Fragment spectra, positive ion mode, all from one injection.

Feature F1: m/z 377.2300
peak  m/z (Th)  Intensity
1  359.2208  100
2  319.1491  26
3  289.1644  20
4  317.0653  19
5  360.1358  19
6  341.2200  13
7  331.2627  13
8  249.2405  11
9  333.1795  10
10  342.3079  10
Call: Ion formula probably C20H34NaO5+. A better scan would help confirm this. Retention 0.2 min.

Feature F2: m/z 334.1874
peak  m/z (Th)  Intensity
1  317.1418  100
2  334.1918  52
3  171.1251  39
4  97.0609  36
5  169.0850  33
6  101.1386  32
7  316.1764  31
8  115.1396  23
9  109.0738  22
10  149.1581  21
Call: Precursor loses H2O to 316.1764. No formula scored well. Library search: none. Retention 0.2 min.

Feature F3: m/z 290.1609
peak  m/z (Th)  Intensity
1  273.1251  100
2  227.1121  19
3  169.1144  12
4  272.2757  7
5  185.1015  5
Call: The ion is C13H24NO6+. A better scan would help confirm this. Much of the strong signal is not assigned to this ion. Retention 0.4 min.

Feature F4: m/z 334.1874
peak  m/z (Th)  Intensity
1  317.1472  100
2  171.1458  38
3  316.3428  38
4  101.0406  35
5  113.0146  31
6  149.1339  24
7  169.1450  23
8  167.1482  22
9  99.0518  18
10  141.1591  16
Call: By mass alone: 169.1450 C8H17N4+. No formula scored well. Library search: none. Retention 0.7 min.

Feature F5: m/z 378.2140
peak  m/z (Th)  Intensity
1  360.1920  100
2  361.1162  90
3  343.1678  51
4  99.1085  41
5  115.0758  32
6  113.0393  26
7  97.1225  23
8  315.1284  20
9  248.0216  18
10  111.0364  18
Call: The ion is C17H32NO8+. A better scan would help confirm this. Retention 0.8 min.

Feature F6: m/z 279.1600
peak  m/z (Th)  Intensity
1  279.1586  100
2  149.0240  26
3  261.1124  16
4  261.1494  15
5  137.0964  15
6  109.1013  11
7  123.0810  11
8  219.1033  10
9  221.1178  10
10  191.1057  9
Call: Likely formula C16H22O4 ([M+H]+, ion C16H23O4+). Retention 0.8 min.
Assigned peaks: 109.1013 C8H13+; 123.0810 C8H11O+; 137.0964 C9H13O+; 149.0240 C8H5O3+; 219.1033 C13H15O3+; 221.1178 C13H17O3+; 261.1494 C16H21O3+; 279.1586 C16H23O4+ precursor

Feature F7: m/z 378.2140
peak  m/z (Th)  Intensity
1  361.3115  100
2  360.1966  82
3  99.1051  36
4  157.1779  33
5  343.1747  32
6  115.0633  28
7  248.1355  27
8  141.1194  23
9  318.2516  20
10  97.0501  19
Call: Ion formula probably C17H32NO8+. A better scan would help confirm this. Retention 1.4 min.

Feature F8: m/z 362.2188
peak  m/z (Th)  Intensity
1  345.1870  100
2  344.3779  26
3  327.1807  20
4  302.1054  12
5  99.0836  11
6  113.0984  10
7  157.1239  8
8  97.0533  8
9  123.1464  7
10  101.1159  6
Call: The ion is C17H32NO7+. A better scan would help confirm this. Retention 1.4 min.

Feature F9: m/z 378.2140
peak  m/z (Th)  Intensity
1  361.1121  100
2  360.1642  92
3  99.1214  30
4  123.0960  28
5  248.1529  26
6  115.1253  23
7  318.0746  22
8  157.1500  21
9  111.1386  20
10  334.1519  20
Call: Ion formula probably C17H32NO8+. A better scan would help confirm this. Much of the strong signal is not assigned to this ion. Retention 1.8 min.

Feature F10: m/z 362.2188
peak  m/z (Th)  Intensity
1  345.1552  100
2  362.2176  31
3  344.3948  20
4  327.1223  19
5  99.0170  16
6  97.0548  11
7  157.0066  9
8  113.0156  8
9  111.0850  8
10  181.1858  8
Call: The ion is C17H32NO7+. A better scan would help confirm this. Much of the strong signal is not assigned to this ion. Retention 2.0 min.

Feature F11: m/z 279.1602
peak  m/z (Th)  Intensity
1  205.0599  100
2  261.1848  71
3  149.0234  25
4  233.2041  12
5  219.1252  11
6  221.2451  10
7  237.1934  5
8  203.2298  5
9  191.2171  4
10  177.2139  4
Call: Ion formula probably C16H23O4+. Much of the strong signal is not assigned to this ion. Retention 2.0 min.

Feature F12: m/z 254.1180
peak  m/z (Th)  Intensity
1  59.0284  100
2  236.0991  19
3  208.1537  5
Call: Ion formula probably C16H16NO2+. A better scan would help confirm this. Much of the strong signal is not assigned to this ion. Retention 2.2 min.

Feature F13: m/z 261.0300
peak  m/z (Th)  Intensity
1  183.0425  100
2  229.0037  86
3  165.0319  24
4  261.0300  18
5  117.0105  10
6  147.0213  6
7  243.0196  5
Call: Likely metal adduct ion. Retention 2.3 min.

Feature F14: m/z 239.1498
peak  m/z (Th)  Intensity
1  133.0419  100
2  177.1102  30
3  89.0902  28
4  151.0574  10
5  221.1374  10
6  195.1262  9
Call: The ion is C10H23O6+. A better scan would help confirm this. Much of the strong signal is not assigned to this ion. Retention 2.4 min.

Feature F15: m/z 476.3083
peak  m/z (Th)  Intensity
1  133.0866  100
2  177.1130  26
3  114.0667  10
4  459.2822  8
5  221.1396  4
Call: [M+NH4]+ of C20H42O11, probably decaethylene glycol, OCCOCCOCCOCCOCCOCCOCCOCCOCCOCCO. Retention 2.4 min.
Ranked candidates for C20H42O11 [M+NH4]+: 85% decaethylene glycol, OCCOCCOCCOCCOCCOCCOCCOCCOCCOCCO; 15% something else
Assigned peaks: 133.0866 C6H13O3+ (*CCOCCOCCO); 177.1130 C8H17O4+ (*CCOCCOCCOCCO); 221.1396 C10H21O5+ (*CCOCCOCCOCCOCCO); 459.2822 C20H43O11+

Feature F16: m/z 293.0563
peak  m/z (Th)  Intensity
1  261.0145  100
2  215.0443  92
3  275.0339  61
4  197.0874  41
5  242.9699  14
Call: Ion formula probably C7H19O8P2+. Another ion of the same compound would help confirm this. Much of the strong signal is not assigned to this ion. Retention 2.5 min.

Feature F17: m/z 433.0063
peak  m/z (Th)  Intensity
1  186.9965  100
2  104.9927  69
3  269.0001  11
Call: Reads as salt cluster ion (C10H15O10Na6+). Retention 2.6 min.

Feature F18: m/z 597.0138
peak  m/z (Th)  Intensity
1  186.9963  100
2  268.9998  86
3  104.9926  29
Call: Reads as salt cluster ion (C14H21O14Na8+). Retention 2.6 min.

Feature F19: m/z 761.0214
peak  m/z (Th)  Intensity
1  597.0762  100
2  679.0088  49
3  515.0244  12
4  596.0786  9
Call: Reads as salt cluster ion (C18H27O18Na10+). A better scan would help confirm this. Retention 2.7 min.

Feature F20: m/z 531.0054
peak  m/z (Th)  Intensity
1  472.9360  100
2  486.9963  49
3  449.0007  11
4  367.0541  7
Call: Likely inorganic or metal-containing ion. A better scan would help confirm this. Retention 2.7 min.

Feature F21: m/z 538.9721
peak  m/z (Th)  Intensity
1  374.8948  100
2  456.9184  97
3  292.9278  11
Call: Likely inorganic or metal-containing ion. A better scan would help confirm this. Retention 2.8 min.

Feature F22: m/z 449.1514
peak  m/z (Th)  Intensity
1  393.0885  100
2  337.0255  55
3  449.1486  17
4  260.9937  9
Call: Precursor loses C4H8 to 393.0885. Tentative formulas, best first: C20H25N4O6S+ (90% of fragment height). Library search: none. Retention 2.9 min.

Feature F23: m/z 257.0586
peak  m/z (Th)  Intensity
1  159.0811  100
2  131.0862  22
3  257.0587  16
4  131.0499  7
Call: Precursor loses H3PO4 to 159.0811. Tentative formulas, best first: C11H14O5P+ (91% of fragment height); C12H14ClO4+ (91% of fragment height); C13H14KO3+ (91% of fragment height). Top candidate: [M+H]+ of C11H13O5P. Assuming C11H14O5P+: fragments: 159.0811 C11H11O+, 131.0862 C10H11+, 131.0499 C9H7O+. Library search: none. Retention 3.0 min.

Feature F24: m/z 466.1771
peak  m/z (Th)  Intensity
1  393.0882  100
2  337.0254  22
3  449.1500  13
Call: Precursor loses NH3 to 449.1500. Tentative formulas, best first: C28H24N3O4+ (59% of fragment height). Assuming C28H24N3O4+: assigned ions: 449.1500 C28H21N2O4+, 393.0882 C24H13N2O4+. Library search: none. Retention 3.0 min.

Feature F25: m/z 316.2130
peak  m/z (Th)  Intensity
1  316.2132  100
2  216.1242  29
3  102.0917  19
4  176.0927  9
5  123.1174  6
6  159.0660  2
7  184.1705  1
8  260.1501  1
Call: Tentatively COC(=O)CCC(=O)OCCN1C(C)(C)CC(O)CC1(C)C (C16H29NO5, [M+H]+). Retention 3.1 min.
Ranked candidates for C16H29NO5 [M+H]+: 63% COC(=O)CCC(=O)OCCN1C(C)(C)CC(O)CC1(C)C; 6% C=C(CC(=O)OC)OOCCN1C(C)(C)CC(O)CC1(C)C; 3% COC(=O)CCC(=O)OCCN1C(C)(C)CCC(O)C1(C)C; 28% something else
Assigned peaks: 102.0917 C5H12NO+; 123.1174 C9H15+; 159.0660 C7H11O4+; 176.0927 C7H14NO4+; 184.1705 C11H22NO+; 216.1242 C10H18NO4+; 260.1501 C12H22NO5+; 316.2132 C16H30NO5+ precursor

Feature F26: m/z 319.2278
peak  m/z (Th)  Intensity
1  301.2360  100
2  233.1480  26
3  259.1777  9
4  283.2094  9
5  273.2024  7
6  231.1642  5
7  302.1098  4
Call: The ion is C20H31O3+. A better scan would help confirm this. Much of the strong signal is not assigned to this ion. Retention 3.1 min.

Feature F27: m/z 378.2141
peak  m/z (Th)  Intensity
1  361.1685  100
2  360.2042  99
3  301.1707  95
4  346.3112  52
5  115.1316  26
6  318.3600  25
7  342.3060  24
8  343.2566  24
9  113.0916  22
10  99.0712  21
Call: Precursor loses H2O to 360.2042. No formula scored well. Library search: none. Retention 3.3 min.

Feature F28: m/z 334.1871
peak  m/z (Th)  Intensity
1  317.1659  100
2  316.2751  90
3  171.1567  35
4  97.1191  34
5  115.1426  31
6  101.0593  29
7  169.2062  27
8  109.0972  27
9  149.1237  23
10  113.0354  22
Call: The ion is C15H28NO7+. A better scan would help confirm this. Much of the strong signal is not assigned to this ion. Retention 3.4 min.

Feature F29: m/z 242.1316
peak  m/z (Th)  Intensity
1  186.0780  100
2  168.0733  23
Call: The ion is C13H21ClNO+. A better scan would help confirm this. Much of the strong signal is not assigned to this ion. Retention 3.4 min.

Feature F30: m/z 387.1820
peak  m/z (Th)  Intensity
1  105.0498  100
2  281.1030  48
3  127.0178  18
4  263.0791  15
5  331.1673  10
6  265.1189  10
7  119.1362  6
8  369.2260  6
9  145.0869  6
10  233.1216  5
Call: Ion formula probably C22H27O6+. A better scan would help confirm this. Much of the strong signal is not assigned to this ion. Retention 3.5 min.

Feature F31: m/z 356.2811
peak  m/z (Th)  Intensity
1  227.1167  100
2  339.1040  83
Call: The ion is C20H38NO4+. A better scan would help confirm this. Retention 3.7 min.

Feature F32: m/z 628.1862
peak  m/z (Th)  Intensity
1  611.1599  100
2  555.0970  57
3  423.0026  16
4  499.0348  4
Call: Precursor loses NH3 to 611.1599. Tentative formulas, best first: C22H34N3O18+ (100% of fragment height); C25H35NNaO16+ (100% of fragment height); C20H39NO19P+ (100% of fragment height). Assuming C22H34N3O18+: peaks explained: 611.1599 C22H31N2O18+, 555.0970 C18H23N2O18+, 499.0348 C14H15N2O18+, 423.0026 C8H11N2O18+. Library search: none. Retention 4.1 min.

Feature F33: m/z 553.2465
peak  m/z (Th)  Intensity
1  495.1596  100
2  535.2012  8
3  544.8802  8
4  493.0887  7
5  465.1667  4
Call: Ion formula probably C32H33N4O5+. Much of the strong signal is not assigned to this ion. Retention 4.2 min.

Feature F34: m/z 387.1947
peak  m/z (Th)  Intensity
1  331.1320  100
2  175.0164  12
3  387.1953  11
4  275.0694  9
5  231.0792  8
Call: Precursor loses C4H8 to 331.1320. Tentative formulas, best first: C19H32O6P+ (100% of fragment height); C24H28NaO3+ (100% of fragment height). Top candidate: [M+H]+ of C19H31O6P. Assuming C19H32O6P+: assigned ions: 331.1320 C15H24O6P+, 275.0694 C11H16O6P+, 231.0792 C10H16O4P+, 175.0164 C6H8O4P+. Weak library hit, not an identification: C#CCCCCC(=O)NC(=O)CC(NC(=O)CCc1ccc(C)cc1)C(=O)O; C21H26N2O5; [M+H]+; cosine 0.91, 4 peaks. Retention 4.2 min.

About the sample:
Acquired on: LTQ Velos ETD
Method: lipidomics LC-MS/MS positive mode
Run type: pooled QC
Project: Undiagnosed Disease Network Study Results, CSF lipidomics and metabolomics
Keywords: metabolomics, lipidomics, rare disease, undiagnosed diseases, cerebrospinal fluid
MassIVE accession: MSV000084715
